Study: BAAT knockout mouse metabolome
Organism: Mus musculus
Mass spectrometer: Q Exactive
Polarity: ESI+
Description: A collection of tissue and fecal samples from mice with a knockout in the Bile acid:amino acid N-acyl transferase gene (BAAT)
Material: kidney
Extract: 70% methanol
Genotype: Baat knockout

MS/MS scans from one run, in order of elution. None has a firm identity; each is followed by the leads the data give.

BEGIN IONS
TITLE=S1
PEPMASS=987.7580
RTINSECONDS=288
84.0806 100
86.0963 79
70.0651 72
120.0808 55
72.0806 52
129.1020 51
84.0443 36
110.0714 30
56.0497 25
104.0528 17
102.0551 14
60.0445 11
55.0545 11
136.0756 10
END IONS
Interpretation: Low-mass fragments fit 120.0808 C8H10N+, 86.0963 C5H12N+, 84.0806 C5H10N+, 72.0806 C4H10N+, 70.0651 C4H8N+. Possible markers: 120.0808 (phenylalanine immonium), 86.0963 (leucine or isoleucine immonium), 84.0806 (lysine or pipecolate immonium). No confident formula. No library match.

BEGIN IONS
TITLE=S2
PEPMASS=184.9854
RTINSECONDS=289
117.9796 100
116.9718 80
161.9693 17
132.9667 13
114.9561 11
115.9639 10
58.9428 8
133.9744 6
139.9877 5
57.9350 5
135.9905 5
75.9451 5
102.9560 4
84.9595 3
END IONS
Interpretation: Likely inorganic or metal-containing ion.

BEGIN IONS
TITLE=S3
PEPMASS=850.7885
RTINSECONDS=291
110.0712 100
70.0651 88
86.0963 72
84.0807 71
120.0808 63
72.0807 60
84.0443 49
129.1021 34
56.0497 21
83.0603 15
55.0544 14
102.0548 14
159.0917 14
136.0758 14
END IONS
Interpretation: Low-mass fragments fit 120.0808 C8H10N+, 110.0712 C5H8N3+, 86.0963 C5H12N+, 84.0807 C5H10N+, 70.0651 C4H8N+. Possible markers: 120.0808 (phenylalanine immonium), 110.0712 (histidine immonium), 86.0963 (leucine or isoleucine immonium). No confident formula. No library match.

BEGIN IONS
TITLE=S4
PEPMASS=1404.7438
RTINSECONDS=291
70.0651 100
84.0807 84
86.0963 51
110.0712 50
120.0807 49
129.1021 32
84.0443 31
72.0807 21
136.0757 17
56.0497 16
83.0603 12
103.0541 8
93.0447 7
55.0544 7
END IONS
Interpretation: Best ion formula, uncertain: C74H98N15O13+. Another ion of the same compound would help confirm this.

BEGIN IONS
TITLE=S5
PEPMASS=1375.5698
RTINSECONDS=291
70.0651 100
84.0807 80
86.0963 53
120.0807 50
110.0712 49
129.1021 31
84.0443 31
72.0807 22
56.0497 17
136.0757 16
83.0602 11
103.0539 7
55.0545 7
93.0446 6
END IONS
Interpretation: Low-mass fragments fit 120.0807 C8H10N+, 110.0712 C5H8N3+, 86.0963 C5H12N+, 84.0807 C5H10N+, 70.0651 C4H8N+. Possible markers: 120.0807 (phenylalanine immonium), 110.0712 (histidine immonium), 86.0963 (leucine or isoleucine immonium). No confident formula. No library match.

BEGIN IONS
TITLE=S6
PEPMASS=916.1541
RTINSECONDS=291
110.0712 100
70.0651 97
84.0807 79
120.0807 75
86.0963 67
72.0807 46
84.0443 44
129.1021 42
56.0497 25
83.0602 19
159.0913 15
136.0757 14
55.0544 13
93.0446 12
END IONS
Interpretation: Low-mass fragments fit 120.0807 C8H10N+, 110.0712 C5H8N3+, 86.0963 C5H12N+, 84.0807 C5H10N+, 70.0651 C4H8N+. Possible markers: 120.0807 (phenylalanine immonium), 110.0712 (histidine immonium), 86.0963 (leucine or isoleucine immonium). No confident formula. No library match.

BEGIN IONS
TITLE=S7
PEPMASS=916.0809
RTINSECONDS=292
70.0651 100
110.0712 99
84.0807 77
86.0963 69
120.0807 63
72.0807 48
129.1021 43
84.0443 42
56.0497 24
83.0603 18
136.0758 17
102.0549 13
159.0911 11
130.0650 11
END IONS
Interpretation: Low-mass fragments fit 120.0807 C8H10N+, 110.0712 C5H8N3+, 86.0963 C5H12N+, 84.0807 C5H10N+, 70.0651 C4H8N+. Possible markers: 120.0807 (phenylalanine immonium), 110.0712 (histidine immonium), 86.0963 (leucine or isoleucine immonium). No confident formula. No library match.

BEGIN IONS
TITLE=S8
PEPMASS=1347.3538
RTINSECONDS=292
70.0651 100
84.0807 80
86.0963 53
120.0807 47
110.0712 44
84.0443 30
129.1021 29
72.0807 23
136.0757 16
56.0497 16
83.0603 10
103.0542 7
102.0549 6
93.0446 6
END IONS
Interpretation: Low-mass fragments fit 120.0807 C8H10N+, 110.0712 C5H8N3+, 86.0963 C5H12N+, 84.0807 C5H10N+, 70.0651 C4H8N+. Possible markers: 120.0807 (phenylalanine immonium), 110.0712 (histidine immonium), 86.0963 (leucine or isoleucine immonium). No confident formula. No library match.

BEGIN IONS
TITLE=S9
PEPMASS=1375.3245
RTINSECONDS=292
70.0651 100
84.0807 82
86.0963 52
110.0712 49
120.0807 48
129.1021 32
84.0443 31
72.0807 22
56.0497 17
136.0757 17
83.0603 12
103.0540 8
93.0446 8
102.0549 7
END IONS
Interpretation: Low-mass fragments fit 120.0807 C8H10N+, 110.0712 C5H8N3+, 86.0963 C5H12N+, 84.0807 C5H10N+, 70.0651 C4H8N+. Possible markers: 120.0807 (phenylalanine immonium), 110.0712 (histidine immonium), 86.0963 (leucine or isoleucine immonium). No confident formula. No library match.

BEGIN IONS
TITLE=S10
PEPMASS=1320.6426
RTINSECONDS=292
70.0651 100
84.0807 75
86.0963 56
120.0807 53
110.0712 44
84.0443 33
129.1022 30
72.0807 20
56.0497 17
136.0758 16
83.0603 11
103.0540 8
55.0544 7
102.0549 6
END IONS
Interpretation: Low-mass fragments fit 120.0807 C8H10N+, 110.0712 C5H8N3+, 86.0963 C5H12N+, 84.0807 C5H10N+, 70.0651 C4H8N+. Possible markers: 120.0807 (phenylalanine immonium), 110.0712 (histidine immonium), 86.0963 (leucine or isoleucine immonium). No confident formula. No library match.

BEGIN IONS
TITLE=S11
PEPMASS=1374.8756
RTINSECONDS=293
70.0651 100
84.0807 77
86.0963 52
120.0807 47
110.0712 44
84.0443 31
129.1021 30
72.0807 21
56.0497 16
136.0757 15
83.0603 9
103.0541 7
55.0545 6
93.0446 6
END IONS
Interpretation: Low-mass fragments fit 120.0807 C8H10N+, 110.0712 C5H8N3+, 86.0963 C5H12N+, 84.0807 C5H10N+, 70.0651 C4H8N+. Possible markers: 120.0807 (phenylalanine immonium), 110.0712 (histidine immonium), 86.0963 (leucine or isoleucine immonium). No confident formula. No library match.

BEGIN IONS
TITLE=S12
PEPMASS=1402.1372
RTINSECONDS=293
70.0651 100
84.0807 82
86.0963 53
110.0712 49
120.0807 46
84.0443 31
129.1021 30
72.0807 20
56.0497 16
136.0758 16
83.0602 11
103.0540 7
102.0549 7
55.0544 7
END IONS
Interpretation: Low-mass fragments fit 120.0807 C8H10N+, 110.0712 C5H8N3+, 86.0963 C5H12N+, 84.0807 C5H10N+, 70.0651 C4H8N+. Possible markers: 120.0807 (phenylalanine immonium), 110.0712 (histidine immonium), 86.0963 (leucine or isoleucine immonium). No confident formula. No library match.

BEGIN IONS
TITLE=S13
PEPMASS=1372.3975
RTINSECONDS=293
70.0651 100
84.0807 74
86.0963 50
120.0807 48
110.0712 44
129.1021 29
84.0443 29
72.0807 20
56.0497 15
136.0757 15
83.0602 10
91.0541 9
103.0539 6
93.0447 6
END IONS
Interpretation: Low-mass fragments fit 120.0807 C8H10N+, 110.0712 C5H8N3+, 86.0963 C5H12N+, 84.0807 C5H10N+, 70.0651 C4H8N+. Possible markers: 120.0807 (phenylalanine immonium), 110.0712 (histidine immonium), 86.0963 (leucine or isoleucine immonium). No confident formula. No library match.

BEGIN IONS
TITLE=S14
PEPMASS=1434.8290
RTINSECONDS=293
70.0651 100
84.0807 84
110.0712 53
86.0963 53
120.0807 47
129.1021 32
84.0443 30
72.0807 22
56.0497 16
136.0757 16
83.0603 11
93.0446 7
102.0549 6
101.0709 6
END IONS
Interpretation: Low-mass fragments fit 120.0807 C8H10N+, 110.0712 C5H8N3+, 86.0963 C5H12N+, 84.0807 C5H10N+, 70.0651 C4H8N+. Possible markers: 120.0807 (phenylalanine immonium), 110.0712 (histidine immonium), 86.0963 (leucine or isoleucine immonium). No confident formula. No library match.

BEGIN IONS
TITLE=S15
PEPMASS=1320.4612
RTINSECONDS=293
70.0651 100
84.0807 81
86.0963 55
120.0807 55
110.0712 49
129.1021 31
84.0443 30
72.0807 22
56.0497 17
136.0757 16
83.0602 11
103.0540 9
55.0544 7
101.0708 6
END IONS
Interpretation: Low-mass fragments fit 120.0807 C8H10N+, 110.0712 C5H8N3+, 86.0963 C5H12N+, 84.0807 C5H10N+, 70.0651 C4H8N+. Possible markers: 120.0807 (phenylalanine immonium), 110.0712 (histidine immonium), 86.0963 (leucine or isoleucine immonium). No confident formula. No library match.
